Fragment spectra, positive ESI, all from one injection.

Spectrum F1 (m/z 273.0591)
strong (>30%): 159.0278 [C5H4N4NaO+] 273.0591 [C10H10N4NaO4+ precursor]
medium (5-30%): 70.0654 [C4H8N+] 86.0965 116.0706 157.1335 160.0321 185.1284
weak (<5%): 72.0811 84.0810 173.0922
-> Ion C10H10N4NaO4+, likely [M+Na]+ of C10H10N4O4; structure open. Estimated probability 0.78. Observed at 33 s.
Chance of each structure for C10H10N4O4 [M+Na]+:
O=c1[nH]cnc2c1ncn2C1OC(CO)C2OC21, p=9%
O=c1[nH]cnc2c1ncn2C1OC(CO)=CC1O, p=3%
not listed, p=88%

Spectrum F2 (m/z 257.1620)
strong (>30%): 133.0317 140.0681 197.1286 [C10H17N2O2+ loss of CH4N2O] 198.1125 [C10H16NO3+ loss of CH5N3] 257.1617 [C11H21N4O3+ precursor]
medium (5-30%): 70.0654 [C4H8N+] 72.0811 [C4H10N+] 84.0809 [C5H10N+] 84.9598 86.0965 [C5H12N+] 100.0757 [C5H10NO+] 116.0706 [C5H10NO2+] 199.1176 232.9289
-> Ion C11H21N4O3+, likely [M+H]+ of C11H20N4O3; structure open. Likely class: Carboxylic acids and derivatives. Estimated probability 0.95. Observed at 39 s.
Chance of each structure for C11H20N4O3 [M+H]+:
N=C(N)NCCCCC(=O)N1CCCC1C(=O)O (in silico), p=12%
not listed, p=88%

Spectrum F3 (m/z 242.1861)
strong (>30%): 84.0444 [C4H6NO+] 86.0965 [C5H12N+] 132.1018 [C6H14NO2+] 197.1285 [C10H17N2O2+ loss of C2H7N] 225.1599 [C12H21N2O2+ loss of NH3] 242.1860 [C12H24N3O2+ precursor]
medium (5-30%): 84.0810 [C5H10N+] 129.1022 [C6H13N2O+] 141.1025 [C7H13N2O+] 194.9431 197.1649 [C11H21N2O+ loss of CH3NO] 224.0910 225.0393 226.1630
-> Ion formula C12H24N3O2+; adduct and structure open. A better scan would help confirm this. Estimated probability 0.94. Observed at 42 s.
Chance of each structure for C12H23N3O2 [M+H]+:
3-(4-aminobutyl)-6-(2-methylpropyl)piperazine-2,5-dione, CC(C)CC1NC(=O)C(CCCCN)NC1=O, p=33%
3-(4-aminobutyl)-6-[(2S)-butan-2-yl]piperazine-2,5-dione, CCC(C)C1NC(=O)C(CCCCN)NC1=O (in silico), p=8%
not listed, p=59%

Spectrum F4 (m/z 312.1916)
strong (>30%): 70.0654 [C4H8N+] 213.1233 [C10H17N2O3+ loss of C5H9NO]
medium (5-30%): 57.0704 [C4H9+] 84.0809 [C5H10N+] 86.0964 [C5H12N+] 116.0705 [C5H10NO2+] 129.1022 [C6H13N2O+] 175.1189 214.1268 215.1394 [C10H19N2O3+ loss of C5H7NO] 248.9006 276.1229 295.1656 [C15H23N2O4+ loss of NH3] 312.1911 [C15H26N3O4+ precursor]
-> [M+H]+ of C15H25N3O4; a weak lead is Val-pro-pro, CC(C)C(N)C(=O)N1CCCC1C(=O)N1CCCC1C(=O)O or something close to it. Estimated probability 0.64. Observed at 42 s.
Chance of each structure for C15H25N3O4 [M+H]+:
Val-pro-pro, CC(C)C(N)C(=O)N1CCCC1C(=O)N1CCCC1C(=O)O, p=64%
not listed, p=36%

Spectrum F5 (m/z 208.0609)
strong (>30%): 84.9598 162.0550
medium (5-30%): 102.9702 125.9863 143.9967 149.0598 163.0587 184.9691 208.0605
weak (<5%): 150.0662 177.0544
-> Probably not a sample metabolite as such: calcium adduct ion, CaC4H14N3O4+. Estimated probability 0.60. Observed at 89 s.

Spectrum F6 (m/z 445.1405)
strong (>30%): 347.1636 [C15H27N2O5S+ loss of H3PO4]
medium (5-30%): 70.0654 [C4H8N+] 72.0811 [C4H10N+] 84.0806 [C5H10N+] 86.0966 [C5H12N+] 116.0707 [C5H10NO2+] 140.0683 159.0587 [C6H11N2OS+] 184.0970 [C9H14NO3+] 205.9274 261.1258 348.1666 445.1435 [C15H30N2O9PS+ precursor]
weak (<5%): 99.0552 [C4H7N2O+]
-> Ion C15H30N2O9PS+, likely [M+H]+ of C15H29N2O9PS; structure open. Likely class: Carboxylic acids and derivatives. A better scan would help confirm this. Estimated probability 0.87. Observed at 90 s.
Chance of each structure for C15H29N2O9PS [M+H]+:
CC(O)CC(=O)SCCNC(=O)CCNC(=O)C(O)C(C)(C)COP(=O)(O)O (in silico), p=13%
not listed, p=87%

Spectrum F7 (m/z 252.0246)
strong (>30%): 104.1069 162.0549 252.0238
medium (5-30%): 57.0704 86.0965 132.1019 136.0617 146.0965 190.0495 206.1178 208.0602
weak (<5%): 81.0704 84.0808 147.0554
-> No formula scored well. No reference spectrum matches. Observed at 99 s.

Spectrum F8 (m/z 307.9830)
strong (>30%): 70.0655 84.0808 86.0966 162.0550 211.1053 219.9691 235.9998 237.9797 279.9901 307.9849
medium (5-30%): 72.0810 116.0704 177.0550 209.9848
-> Probably not a sample metabolite as such: iron adduct ion, FeC11H10NO6+. Estimated probability 0.86. Observed at 99 s.

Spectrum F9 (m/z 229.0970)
strong (>30%): 183.0917 [C12H11N2+ loss of CH2O2] 229.0971 [C13H13N2O2+ precursor]
medium (5-30%): 70.0653 [C4H8N+] 72.0808 86.0962 105.0696 [C8H9+] 128.9503 163.9404 181.9502 184.0947 186.9556
weak (<5%): 146.9613 147.1167 165.1267
-> Best ion formula, uncertain: C13H13N2O2+. A better scan would help confirm this. Estimated probability 0.89. Observed at 112 s.
Chance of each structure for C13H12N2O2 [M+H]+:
1-hydroxy-2-phenyl-1,5,6,7-tetrahydro-4H-benzimidazol-4-one, O=C1CCCc2c1nc(-c1ccccc1)n2O, p=17%
not listed, p=83%

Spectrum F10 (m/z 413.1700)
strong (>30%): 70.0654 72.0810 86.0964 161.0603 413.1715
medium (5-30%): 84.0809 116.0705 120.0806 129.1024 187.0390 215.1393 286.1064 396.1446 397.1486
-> Mass differences fit NH3 to 396.1446. Ranked ion formulas (unconfirmed): C22H25N2O6+ 0.72; C14H29N4O8S+ 0.23. The first would be C22H24N2O6 as [M+H]+. If C22H25N2O6+: fragments: 396.1446 C22H22NO6+, 286.1064 C16H16NO4+, 215.1393 C10H19N2O3+, 187.0390 C11H7O3+, 161.0603 C10H9O2+, 129.1024 C6H13N2O+, 120.0806 C8H10N+, 116.0705 C5H10NO2+, 86.0964 C5H12N+, 84.0809 C5H10N+, 72.0810 C4H10N+, 70.0654 C4H8N+. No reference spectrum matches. Observed at 113 s.

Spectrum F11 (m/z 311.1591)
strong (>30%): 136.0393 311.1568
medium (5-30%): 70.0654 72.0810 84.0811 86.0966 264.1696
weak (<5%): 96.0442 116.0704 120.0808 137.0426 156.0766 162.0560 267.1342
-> Low-mass fragments fit 86.0966 C5H12N+, 84.0811 C5H10N+, 72.0810 C4H10N+, 70.0654 C4H8N+. Ranked ion formulas (unconfirmed): C15H23N2O5+ 0.12. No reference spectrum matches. Observed at 114 s.

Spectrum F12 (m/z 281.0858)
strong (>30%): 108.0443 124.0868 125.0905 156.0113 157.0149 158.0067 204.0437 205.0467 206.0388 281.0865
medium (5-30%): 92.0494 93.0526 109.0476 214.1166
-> No formula scored well. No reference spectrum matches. Observed at 120 s.

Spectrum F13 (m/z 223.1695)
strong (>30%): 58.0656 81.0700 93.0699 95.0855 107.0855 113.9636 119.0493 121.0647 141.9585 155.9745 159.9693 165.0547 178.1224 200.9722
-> Ion formula C14H23O2+; adduct and structure open. Observed at 129 s.

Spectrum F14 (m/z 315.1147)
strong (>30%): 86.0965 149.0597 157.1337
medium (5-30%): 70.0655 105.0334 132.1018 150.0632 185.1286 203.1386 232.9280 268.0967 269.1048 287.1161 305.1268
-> Low-mass fragments fit 86.0965 C5H12N+, 70.0655 C4H8N+. No formula scored well. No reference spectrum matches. Observed at 134 s.

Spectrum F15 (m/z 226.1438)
strong (>30%): 76.0395 [C2H6NO2+] 109.1012 [C8H13+] 121.1012 [C9H13+] 123.1167 [C9H15+]
medium (5-30%): 81.0701 [C6H9+] 84.9599 90.9767 107.0855 [C8H11+] 119.0857 [C9H11+] 151.1121 [C10H15O+ loss of C2H5NO2] 162.0075 163.0024 167.0701 [C9H11O3+ loss of C3H9N] 226.1445 [C12H20NO3+ precursor]
-> Ion formula C12H20NO3+; adduct and structure open. Likely class: Carboxylic acids and derivatives. A better scan would help confirm this. Estimated probability 0.98. Observed at 139 s.
Chance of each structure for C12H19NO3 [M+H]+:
2-(3,7-dimethylocta-2,6-dienoylamino)acetic acid, CC(C)=CCCC(C)=CC(=O)NCC(=O)O (in silico), p=11%
(2-amino-2-oxoethyl) 3,7-dimethylocta-2,6-dienoate, CC(C)=CCCC(C)=CC(=O)OCC(N)=O, p=3%
2-(2-aminoacetyl)-3,7-dimethylocta-2,6-dienoic acid, CC(C)=CCCC(C)=C(C(=O)O)C(=O)CN, p=3%
not listed, p=83%

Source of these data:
Species: Mus musculus
Instrument: Q Exactive
Preparation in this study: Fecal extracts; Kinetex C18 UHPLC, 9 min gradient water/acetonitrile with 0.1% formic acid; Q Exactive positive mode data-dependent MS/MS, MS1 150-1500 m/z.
Sample: method: C18 UHPLC, Q Exactive, positive mode; strain: C57BL/6N; material: feces
Dataset: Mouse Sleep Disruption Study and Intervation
Keywords: Sleep Disruption
